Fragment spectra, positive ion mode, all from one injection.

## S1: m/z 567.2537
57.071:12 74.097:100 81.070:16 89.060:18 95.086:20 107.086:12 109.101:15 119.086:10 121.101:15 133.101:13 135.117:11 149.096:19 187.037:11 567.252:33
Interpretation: Small ions: 119.086 C9H11+, 109.101 C8H13+, 107.086 C8H11+, 95.086 C7H11+, 89.060 C4H9O2+, 81.070 C6H9+. Possible markers: 89.060 (polyethylene glycol unit). It comes off at 10.1 min.

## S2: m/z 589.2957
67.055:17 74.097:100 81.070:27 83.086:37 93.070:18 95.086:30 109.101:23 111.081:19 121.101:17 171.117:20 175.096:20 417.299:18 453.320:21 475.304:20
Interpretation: Small ions: 111.081 C7H11O+, 109.101 C8H13+, 95.086 C7H11+, 93.070 C7H9+, 83.086 C6H11+. It comes off at 10.0 min.

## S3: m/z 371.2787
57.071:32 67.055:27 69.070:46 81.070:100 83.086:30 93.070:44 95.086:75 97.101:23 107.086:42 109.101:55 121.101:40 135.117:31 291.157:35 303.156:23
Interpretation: Main product ions: 109.101 C8H13+, 95.086 C7H11+, 81.070 C6H9+, 69.070 C5H9+. Ion formula probably C21H39O5+. (p = 0.83). It comes off at 10.1 min.

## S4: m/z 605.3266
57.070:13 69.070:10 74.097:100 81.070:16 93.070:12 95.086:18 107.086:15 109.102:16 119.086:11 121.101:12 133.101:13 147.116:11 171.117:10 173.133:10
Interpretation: Small ions: 119.086 C9H11+, 109.102 C8H13+, 107.086 C8H11+, 95.086 C7H11+, 93.070 C7H9+, 81.070 C6H9+, 69.070 C5H9+. It comes off at 9.9 min.

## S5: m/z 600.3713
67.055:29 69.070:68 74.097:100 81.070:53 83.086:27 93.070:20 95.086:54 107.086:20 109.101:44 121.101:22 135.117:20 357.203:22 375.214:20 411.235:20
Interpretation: Small ions: 109.101 C8H13+, 107.086 C8H11+, 95.086 C7H11+, 93.070 C7H9+, 83.086 C6H11+, 81.070 C6H9+, 74.097 C4H12N+. It comes off at 9.9 min.

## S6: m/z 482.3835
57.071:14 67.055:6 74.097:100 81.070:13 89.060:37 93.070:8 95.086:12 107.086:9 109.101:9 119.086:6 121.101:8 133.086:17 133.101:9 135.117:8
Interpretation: Small ions: 119.086 C9H11+, 109.101 C8H13+, 107.086 C8H11+, 95.086 C7H11+, 93.070 C7H9+, 89.060 C4H9O2+. Possible markers: 89.060 (polyethylene glycol unit). It comes off at 10.0 min.

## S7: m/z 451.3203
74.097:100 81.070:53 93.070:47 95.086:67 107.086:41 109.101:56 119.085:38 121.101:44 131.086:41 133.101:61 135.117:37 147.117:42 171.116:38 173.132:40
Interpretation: Assigned ions: 109.101 C8H13+, 95.086 C7H11+, 93.070 C7H9+, 81.070 C6H9+. The ion is C30H43O3+. (p = 0.99). It comes off at 10.0 min.

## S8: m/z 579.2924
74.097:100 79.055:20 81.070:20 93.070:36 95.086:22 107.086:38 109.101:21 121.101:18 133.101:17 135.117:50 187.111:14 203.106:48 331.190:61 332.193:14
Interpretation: Small ions: 109.101 C8H13+, 107.086 C8H11+, 95.086 C7H11+, 93.070 C7H9+, 81.070 C6H9+. It comes off at 10.0 min.

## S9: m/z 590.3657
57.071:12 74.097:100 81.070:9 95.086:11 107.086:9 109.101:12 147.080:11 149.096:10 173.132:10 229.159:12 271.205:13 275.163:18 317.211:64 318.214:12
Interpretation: Ion formula probably C31H53NNaO8+. Another ion of the same compound would help confirm this. (p = 0.66). It comes off at 9.9 min.

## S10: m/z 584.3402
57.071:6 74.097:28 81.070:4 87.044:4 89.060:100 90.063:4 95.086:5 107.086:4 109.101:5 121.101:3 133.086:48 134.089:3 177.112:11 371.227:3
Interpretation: Ion formula probably C30H50NO10+. The call may need more than this one scan. (p = 0.60). It comes off at 10.0 min.

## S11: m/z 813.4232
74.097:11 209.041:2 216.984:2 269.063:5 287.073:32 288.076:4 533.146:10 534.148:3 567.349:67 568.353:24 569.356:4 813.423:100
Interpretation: Ion formula probably C39H66NaO16+. Another ion of the same compound would help confirm this. (p = 0.72). It comes off at 9.8 min.

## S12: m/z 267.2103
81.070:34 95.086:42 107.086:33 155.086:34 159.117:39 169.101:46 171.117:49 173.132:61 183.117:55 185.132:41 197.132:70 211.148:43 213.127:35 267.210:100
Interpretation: Neutral losses: C4H8 to 211.148. Main product ions: 211.148 C16H19+, 197.132 C15H17+, 183.117 C14H15+, 169.101 C13H13+. Ion formula probably C20H27+. (p = 0.84). It comes off at 9.8 min.

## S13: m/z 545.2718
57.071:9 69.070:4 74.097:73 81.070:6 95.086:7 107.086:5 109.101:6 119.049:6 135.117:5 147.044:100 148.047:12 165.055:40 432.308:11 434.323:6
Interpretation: Small ions: 109.101 C8H13+, 95.086 C7H11+. It comes off at 10.1 min.

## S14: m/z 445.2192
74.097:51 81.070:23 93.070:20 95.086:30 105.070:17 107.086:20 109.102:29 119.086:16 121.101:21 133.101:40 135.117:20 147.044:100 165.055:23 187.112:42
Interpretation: Small ions: 119.086 C9H11+, 109.102 C8H13+, 107.086 C8H11+, 105.070 C8H9+, 95.086 C7H11+, 93.070 C7H9+, 81.070 C6H9+. It comes off at 10.1 min.

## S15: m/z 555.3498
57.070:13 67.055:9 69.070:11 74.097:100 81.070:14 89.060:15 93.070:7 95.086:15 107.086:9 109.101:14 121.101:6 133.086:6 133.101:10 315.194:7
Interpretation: Ion formula probably C26H47N6O7+. The call may need more than this one scan. (p = 0.58). It comes off at 9.9 min.

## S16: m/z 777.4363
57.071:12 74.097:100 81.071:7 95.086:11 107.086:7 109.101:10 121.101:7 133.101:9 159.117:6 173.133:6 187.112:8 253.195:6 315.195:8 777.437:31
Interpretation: Small ions: 109.101 C8H13+, 107.086 C8H11+, 95.086 C7H11+. It comes off at 10.0 min.

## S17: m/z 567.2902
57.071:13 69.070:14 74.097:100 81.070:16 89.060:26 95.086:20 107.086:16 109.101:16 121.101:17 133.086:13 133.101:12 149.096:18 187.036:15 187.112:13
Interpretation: Small ions: 109.101 C8H13+, 107.086 C8H11+, 95.086 C7H11+, 89.060 C4H9O2+, 81.070 C6H9+. Possible markers: 89.060 (polyethylene glycol unit). It comes off at 10.1 min.

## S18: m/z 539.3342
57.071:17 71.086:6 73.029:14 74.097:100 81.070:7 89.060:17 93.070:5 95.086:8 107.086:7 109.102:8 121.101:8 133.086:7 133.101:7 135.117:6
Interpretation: Small ions: 109.102 C8H13+, 107.086 C8H11+, 95.086 C7H11+, 93.070 C7H9+, 89.060 C4H9O2+. Possible markers: 89.060 (polyethylene glycol unit). It comes off at 10.0 min.

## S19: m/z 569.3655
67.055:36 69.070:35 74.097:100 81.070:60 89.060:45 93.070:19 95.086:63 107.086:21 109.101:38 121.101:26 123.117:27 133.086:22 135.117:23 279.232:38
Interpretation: Small ions: 123.117 C9H15+, 109.101 C8H13+, 107.086 C8H11+, 95.086 C7H11+, 93.070 C7H9+, 89.060 C4H9O2+, 81.070 C6H9+. Possible markers: 89.060 (polyethylene glycol unit). It comes off at 10.1 min.

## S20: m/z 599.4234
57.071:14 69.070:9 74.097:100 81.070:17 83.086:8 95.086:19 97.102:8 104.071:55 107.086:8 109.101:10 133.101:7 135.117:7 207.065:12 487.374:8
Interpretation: Small ions: 109.101 C8H13+, 107.086 C8H11+, 104.071 C4H10NO2+, 97.102 C7H13+, 95.086 C7H11+, 83.086 C6H11+. It comes off at 10.0 min.

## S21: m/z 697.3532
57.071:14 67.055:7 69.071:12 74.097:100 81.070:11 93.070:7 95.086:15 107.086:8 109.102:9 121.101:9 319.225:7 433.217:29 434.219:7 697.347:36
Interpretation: Small ions: 109.102 C8H13+, 107.086 C8H11+, 95.086 C7H11+, 93.070 C7H9+. It comes off at 10.1 min.

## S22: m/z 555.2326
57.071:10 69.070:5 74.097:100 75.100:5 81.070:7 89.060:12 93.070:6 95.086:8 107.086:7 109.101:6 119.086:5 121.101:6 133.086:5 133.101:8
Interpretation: Small ions: 109.101 C8H13+, 107.086 C8H11+, 95.086 C7H11+, 93.070 C7H9+, 89.060 C4H9O2+, 81.070 C6H9+. It comes off at 9.9 min.

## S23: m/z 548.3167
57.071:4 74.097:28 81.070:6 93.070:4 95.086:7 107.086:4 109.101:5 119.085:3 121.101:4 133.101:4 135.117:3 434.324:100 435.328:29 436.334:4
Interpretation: Small ions: 95.086 C7H11+, 81.070 C6H9+. It comes off at 10.0 min.

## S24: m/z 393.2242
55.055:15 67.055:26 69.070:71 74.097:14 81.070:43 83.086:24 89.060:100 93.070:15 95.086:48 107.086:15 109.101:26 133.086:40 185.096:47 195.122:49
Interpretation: Ion formula probably C20H34NaO6+. The call may need more than this one scan. (p = 0.65). It comes off at 9.9 min.

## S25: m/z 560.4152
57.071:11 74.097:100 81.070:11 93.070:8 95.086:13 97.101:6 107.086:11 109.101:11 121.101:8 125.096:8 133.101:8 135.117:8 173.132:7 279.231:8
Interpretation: Ion formula probably C30H58NO8+. The call may need more than this one scan. (p = 0.67). It comes off at 9.8 min.

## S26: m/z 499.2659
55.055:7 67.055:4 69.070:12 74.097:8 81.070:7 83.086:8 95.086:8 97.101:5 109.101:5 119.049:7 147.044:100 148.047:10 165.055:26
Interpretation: Small ions: 109.101 C8H13+, 97.101 C7H13+, 95.086 C7H11+, 83.086 C6H11+, 81.070 C6H9+. Tentative formulas, best first: C22H44O10P+ 0.40; C27H40NaO7+ 0.19. It comes off at 9.8 min.

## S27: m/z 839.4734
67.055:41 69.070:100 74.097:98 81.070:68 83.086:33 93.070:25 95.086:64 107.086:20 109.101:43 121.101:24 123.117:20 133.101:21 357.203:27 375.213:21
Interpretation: Small ions: 123.117 C9H15+, 109.101 C8H13+, 107.086 C8H11+, 95.086 C7H11+, 93.070 C7H9+, 83.086 C6H11+, 81.070 C6H9+. It comes off at 10.1 min.

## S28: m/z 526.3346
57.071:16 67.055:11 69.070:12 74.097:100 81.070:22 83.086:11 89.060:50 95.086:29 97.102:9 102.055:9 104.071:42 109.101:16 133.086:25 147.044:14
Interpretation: Small ions: 109.101 C8H13+, 104.071 C4H10NO2+, 102.055 C4H8NO2+, 97.102 C7H13+, 95.086 C7H11+, 89.060 C4H9O2+, 83.086 C6H11+, 81.070 C6H9+. Possible markers: 89.060 (polyethylene glycol unit). It comes off at 10.0 min.

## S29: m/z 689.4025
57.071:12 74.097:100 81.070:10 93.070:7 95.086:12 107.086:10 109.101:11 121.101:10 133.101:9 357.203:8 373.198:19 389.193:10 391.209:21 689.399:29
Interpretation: Small ions: 109.101 C8H13+, 107.086 C8H11+, 95.086 C7H11+, 93.070 C7H9+, 81.070 C6H9+. It comes off at 9.9 min.

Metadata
Source given for the study: environmental samples
Acquired on: Q Exactive HF
Preparation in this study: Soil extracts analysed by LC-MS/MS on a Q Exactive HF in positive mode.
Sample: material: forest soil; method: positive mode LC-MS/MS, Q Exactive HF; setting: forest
Study: Tuebingen Forest Soil Meta-Metabolome
